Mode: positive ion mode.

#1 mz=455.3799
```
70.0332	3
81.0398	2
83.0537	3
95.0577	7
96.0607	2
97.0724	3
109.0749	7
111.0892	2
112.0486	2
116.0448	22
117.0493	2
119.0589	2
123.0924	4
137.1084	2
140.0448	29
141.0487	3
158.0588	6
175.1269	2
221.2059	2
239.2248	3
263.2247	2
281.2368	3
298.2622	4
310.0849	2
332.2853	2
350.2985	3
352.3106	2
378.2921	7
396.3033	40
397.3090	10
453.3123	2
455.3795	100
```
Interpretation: By mass alone: 140.0448 C5H6N3O2+, 123.0924 C7H11N2+. tR 4.8 min.

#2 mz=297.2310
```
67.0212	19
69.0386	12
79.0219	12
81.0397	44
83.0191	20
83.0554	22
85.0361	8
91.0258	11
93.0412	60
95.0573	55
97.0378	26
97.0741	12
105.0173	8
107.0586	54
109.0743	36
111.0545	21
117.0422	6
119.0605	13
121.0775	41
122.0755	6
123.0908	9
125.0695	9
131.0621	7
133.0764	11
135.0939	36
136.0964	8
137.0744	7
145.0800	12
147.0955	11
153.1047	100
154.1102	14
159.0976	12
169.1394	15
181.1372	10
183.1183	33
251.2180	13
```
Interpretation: By mass alone: 133.0764 C8H9N2+, 123.0908 C7H11N2+, 119.0605 C7H7N2+. tR 5.4 min.

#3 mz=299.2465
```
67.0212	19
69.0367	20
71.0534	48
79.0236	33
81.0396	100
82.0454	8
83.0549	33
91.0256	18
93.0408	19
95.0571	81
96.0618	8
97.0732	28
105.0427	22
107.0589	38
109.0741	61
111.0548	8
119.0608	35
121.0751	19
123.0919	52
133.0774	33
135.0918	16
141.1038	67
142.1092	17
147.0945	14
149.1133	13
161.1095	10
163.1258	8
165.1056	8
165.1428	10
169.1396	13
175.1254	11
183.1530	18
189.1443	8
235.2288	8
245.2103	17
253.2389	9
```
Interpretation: By mass alone: 135.0918 C8H11N2+, 123.0919 C7H11N2+. tR 5.6 min.

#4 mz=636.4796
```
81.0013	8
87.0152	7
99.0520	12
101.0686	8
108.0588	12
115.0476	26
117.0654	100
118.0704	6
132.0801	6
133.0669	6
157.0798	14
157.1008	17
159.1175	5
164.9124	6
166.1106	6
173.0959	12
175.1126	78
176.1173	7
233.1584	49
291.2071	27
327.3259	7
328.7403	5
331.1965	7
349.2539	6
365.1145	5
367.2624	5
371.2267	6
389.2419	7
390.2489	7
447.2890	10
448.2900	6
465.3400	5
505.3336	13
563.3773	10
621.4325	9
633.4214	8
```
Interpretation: By mass alone: 159.1175 C12H15+, 157.1008 C12H13+, 132.0801 C9H10N+, 117.0654 C4H9N2O2+. tR 6.3 min.

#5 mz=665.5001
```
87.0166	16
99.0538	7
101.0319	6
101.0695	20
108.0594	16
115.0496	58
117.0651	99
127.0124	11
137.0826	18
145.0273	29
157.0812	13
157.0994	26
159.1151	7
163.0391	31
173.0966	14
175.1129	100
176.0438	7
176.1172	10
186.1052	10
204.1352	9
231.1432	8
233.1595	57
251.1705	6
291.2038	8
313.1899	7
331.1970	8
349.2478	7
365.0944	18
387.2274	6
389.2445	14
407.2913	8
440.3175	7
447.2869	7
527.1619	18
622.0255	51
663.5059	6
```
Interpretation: By mass alone: 117.0651 C4H9N2O2+, 115.0496 C4H7N2O2+. tR 6.5 min.

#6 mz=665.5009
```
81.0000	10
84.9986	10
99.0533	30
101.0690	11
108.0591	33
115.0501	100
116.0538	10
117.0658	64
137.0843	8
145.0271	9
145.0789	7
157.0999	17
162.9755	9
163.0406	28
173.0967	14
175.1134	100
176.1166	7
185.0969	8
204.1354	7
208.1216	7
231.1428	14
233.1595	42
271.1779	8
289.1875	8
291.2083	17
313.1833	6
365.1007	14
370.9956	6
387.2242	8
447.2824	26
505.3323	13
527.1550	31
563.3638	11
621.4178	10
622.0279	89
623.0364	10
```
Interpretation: By mass alone: 117.0658 C4H9N2O2+, 115.0501 C4H7N2O2+. tR 6.5 min.

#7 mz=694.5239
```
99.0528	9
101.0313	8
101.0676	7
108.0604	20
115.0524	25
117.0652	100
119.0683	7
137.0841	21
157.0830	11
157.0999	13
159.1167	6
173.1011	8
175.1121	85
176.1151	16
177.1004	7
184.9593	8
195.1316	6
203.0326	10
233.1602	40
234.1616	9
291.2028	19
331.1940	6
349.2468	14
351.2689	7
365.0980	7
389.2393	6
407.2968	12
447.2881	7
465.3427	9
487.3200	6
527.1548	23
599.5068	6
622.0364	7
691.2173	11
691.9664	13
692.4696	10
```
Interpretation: By mass alone: 159.1167 C12H15+, 117.0652 C4H9N2O2+. tR 6.5 min.

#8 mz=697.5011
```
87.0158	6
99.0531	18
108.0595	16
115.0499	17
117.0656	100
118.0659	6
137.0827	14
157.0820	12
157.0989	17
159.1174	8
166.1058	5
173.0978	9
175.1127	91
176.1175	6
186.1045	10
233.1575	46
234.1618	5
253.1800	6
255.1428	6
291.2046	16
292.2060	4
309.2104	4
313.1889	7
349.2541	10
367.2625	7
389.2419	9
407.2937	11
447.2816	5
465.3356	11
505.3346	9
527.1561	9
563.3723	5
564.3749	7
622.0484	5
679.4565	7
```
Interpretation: By mass alone: 159.1174 C12H15+, 117.0656 C4H9N2O2+, 115.0499 C4H7N2O2+. tR 6.6 min.

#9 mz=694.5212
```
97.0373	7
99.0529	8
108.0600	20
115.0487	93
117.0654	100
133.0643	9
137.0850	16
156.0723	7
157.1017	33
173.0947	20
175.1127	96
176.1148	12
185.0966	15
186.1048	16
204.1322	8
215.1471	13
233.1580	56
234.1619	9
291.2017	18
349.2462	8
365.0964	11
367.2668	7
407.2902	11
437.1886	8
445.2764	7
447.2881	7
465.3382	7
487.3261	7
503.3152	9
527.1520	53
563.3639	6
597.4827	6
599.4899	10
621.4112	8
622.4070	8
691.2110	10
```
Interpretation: By mass alone: 157.1017 C12H13+, 117.0654 C4H9N2O2+. tR 6.6 min.

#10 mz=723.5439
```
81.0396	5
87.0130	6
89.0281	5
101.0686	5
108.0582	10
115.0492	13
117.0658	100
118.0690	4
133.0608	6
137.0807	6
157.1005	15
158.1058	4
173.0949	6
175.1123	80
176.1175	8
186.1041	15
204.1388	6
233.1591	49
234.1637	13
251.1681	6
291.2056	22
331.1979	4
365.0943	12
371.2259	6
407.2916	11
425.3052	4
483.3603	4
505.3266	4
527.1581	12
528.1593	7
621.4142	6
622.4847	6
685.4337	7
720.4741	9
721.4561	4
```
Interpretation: By mass alone: 157.1005 C12H13+, 117.0658 C4H9N2O2+. tR 6.7 min.

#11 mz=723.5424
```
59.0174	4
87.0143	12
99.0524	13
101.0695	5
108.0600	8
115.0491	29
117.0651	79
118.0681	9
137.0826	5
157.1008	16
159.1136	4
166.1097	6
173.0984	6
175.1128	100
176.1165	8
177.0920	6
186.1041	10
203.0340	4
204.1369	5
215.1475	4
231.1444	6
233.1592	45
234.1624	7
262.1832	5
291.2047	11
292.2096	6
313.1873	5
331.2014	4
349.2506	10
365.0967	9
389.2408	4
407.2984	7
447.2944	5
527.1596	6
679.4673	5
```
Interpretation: By mass alone: 157.1008 C12H13+, 117.0651 C4H9N2O2+. tR 6.7 min.

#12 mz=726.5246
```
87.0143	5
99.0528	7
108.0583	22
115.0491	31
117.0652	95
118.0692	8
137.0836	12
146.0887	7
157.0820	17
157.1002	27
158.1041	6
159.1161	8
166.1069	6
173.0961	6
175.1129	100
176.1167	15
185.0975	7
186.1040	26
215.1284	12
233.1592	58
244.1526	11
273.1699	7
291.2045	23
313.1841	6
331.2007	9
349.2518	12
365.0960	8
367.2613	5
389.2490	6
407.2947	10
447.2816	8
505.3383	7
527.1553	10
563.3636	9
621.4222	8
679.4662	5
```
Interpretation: By mass alone: 159.1161 C12H15+, 117.0652 C4H9N2O2+. tR 6.7 min.

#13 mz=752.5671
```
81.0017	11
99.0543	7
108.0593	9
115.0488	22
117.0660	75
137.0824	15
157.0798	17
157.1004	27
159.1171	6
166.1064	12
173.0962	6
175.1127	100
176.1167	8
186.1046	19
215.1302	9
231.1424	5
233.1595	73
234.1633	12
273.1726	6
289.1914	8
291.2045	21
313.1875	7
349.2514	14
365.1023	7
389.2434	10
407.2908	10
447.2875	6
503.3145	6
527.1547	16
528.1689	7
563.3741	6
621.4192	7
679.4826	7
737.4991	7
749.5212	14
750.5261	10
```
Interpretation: By mass alone: 159.1171 C12H15+, 157.1004 C12H13+, 117.0660 C4H9N2O2+. tR 6.8 min.

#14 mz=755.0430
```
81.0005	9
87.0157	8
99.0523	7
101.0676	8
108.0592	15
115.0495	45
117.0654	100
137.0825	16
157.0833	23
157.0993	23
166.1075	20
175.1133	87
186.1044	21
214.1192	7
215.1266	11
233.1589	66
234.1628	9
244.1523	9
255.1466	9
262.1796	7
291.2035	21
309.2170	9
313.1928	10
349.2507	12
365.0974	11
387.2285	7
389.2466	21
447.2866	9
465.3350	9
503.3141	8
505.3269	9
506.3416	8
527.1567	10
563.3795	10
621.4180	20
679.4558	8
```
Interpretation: By mass alone: 117.0654 C4H9N2O2+, 115.0495 C4H7N2O2+. tR 6.9 min.

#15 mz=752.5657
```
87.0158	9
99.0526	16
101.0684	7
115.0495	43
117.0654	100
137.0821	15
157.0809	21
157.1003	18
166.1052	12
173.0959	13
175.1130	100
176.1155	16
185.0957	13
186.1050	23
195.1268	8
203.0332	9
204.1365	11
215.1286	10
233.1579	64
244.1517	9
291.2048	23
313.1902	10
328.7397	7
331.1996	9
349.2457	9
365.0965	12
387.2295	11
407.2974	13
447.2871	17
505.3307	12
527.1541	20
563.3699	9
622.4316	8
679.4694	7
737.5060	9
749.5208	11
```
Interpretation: By mass alone: 157.1003 C12H13+, 117.0654 C4H9N2O2+, 115.0495 C4H7N2O2+. tR 6.9 min.

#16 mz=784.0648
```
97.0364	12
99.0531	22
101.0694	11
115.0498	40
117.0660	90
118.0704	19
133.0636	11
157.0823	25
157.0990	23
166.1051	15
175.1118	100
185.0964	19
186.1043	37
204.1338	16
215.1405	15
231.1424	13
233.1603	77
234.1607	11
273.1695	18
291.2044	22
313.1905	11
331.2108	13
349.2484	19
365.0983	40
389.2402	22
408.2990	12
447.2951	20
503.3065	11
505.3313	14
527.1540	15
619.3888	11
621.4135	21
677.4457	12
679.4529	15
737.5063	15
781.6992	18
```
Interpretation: By mass alone: 117.0660 C4H9N2O2+, 115.0498 C4H7N2O2+. tR 7.0 min.

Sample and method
Instrument: impact HD
Method: C18 reversed phase, positive ESI, Q-TOF (impact HD)
Run type: medium control
Extract: 50% methanol in water
Medium: ISP2 agar
Project: Amycolatopsis sp AA4 - small dataset
Keywords: Amycolatopsis, Actinobacteria
